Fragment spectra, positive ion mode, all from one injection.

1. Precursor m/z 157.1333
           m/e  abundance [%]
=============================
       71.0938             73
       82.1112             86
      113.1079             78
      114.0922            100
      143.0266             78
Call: The ion is C8H17N2O+. A better scan would help confirm this. Much of the strong signal is not assigned to this ion. tR 532 s. Collision energy 50.

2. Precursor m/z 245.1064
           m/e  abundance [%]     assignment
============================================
       73.0417             24
      113.1078             40 C6H13N2+ loss of C3H4N2O2S
      184.0909            100 C8H14N3S+ loss of CH3NO2
      215.1044             21
Call: The ion is C9H17N4O2S+. A better scan would help confirm this. tR 531 s. Collision energy 50.

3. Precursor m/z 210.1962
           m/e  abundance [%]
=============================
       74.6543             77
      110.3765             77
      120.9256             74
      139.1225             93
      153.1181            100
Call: Ion formula probably C12H24N3+. A better scan would help confirm this. Much of the strong signal is not assigned to this ion. tR 530 s. Collision energy 50.

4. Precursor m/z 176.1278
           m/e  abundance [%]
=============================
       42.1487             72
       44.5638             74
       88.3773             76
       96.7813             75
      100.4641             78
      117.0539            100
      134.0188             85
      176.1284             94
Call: Ion formula probably C8H18NO3+. Much of the strong signal is not assigned to this ion. The spectrum may be mixed. tR 531 s. Collision energy 50.

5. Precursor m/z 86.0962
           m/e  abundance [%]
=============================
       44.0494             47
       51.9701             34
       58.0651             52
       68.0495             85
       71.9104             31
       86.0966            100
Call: Likely formula C5H11N ([M+H]+, ion C5H12N+). tR 531 s. Collision energy 50.

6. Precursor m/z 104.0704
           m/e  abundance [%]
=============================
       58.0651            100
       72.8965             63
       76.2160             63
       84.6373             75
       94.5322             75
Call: The ion is C4H10NO2+. A better scan would help confirm this. tR 532 s. Collision energy 50.

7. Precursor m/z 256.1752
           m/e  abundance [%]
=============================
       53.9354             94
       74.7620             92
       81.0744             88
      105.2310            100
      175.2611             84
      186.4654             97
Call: The ion is C10H26NO6+. This ion alone may not settle the call. Much of the strong signal is not assigned to this ion. tR 531 s. Collision energy 50.

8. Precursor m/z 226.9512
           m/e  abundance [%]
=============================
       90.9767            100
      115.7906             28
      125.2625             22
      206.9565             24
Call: Reads as inorganic or metal-containing ion. A better scan would help confirm this. tR 531 s. Collision energy 50.

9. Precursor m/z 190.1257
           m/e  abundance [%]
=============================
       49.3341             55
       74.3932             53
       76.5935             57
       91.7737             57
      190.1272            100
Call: The ion is C9H20NOS+. A better scan would help confirm this. Much of the strong signal is not assigned to this ion. tR 531 s. Collision energy 50.

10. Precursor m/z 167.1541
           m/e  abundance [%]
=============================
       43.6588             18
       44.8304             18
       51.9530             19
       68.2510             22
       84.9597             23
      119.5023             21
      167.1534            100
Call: The ion is C10H19N2+. A better scan would help confirm this. Much of the strong signal is not assigned to this ion. tR 532 s. Collision energy 50.

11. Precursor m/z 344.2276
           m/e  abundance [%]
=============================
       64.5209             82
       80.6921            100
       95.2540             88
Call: Ion formula probably C14H34NO8+. A better scan would help confirm this. Much of the strong signal is not assigned to this ion. tR 532 s. Collision energy 50.

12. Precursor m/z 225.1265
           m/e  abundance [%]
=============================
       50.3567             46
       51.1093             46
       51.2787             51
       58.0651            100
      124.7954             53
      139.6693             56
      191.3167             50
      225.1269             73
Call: The ion is C8H21N2O3S+. A better scan would help confirm this. Much of the strong signal is not assigned to this ion. tR 530 s. Collision energy 50.

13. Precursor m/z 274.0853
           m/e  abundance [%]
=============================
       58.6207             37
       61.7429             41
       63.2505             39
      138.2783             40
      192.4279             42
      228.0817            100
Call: Ion formula probably C10H16N3O4S+. A better scan would help confirm this. Much of the strong signal is not assigned to this ion. tR 530 s. Collision energy 50.

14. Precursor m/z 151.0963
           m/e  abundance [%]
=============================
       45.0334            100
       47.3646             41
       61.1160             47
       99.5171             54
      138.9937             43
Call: The ion is C6H15O4+. A better scan would help confirm this. Much of the strong signal is not assigned to this ion. tR 531 s. Collision energy 50.

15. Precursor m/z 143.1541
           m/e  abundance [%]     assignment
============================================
       44.0973             15
       55.0541             21 C4H7+ loss of C4H12N2
       72.0809             60 C4H10N+ loss of C4H9N
       83.2798             15
       86.4280             14
      100.1122            100 C6H14N+ loss of C2H5N
Call: The ion is C8H19N2+. tR 530 s. Collision energy 50.

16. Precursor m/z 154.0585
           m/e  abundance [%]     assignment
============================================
       41.8350              6
       61.1739              6
       66.1948              6
       71.1448              7
       71.4536              7
      136.0480            100 C4H7N3NaO+ loss of H2O
      149.6789              8
Call: The ion is C4H9N3NaO2+. A better scan would help confirm this. tR 532 s. Collision energy 50.
Possible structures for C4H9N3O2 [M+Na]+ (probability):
- Creatine, CN(CC(=O)O)C(=N)N 0.14
- 3-Guanidinopropionic acid, NC(N)=NCCC(=O)O 0.04
- something else 0.82

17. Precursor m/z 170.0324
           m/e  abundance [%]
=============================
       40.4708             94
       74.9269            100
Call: The ion is C4H9KN3O2+. This ion alone may not settle the call. Much of the strong signal is not assigned to this ion. tR 532 s. Collision energy 50.

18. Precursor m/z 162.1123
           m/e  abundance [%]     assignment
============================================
       60.0809             49 C3H10N+ loss of C4H6O3
       66.8665             29
       71.2631             29
      103.0393             59 C4H7O3+ loss of C3H9N
      135.5705             26
      162.1130            100    precursor
Call: The ion is C7H16NO3+. A better scan would help confirm this. tR 532 s. Collision energy 50.

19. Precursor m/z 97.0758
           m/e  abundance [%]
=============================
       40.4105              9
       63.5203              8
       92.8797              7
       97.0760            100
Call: The ion is C5H9N2+. A better scan would help confirm this. tR 532 s. Collision energy 50.

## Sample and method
Acquired on: Thermo Orbitrap Exploris 240
Run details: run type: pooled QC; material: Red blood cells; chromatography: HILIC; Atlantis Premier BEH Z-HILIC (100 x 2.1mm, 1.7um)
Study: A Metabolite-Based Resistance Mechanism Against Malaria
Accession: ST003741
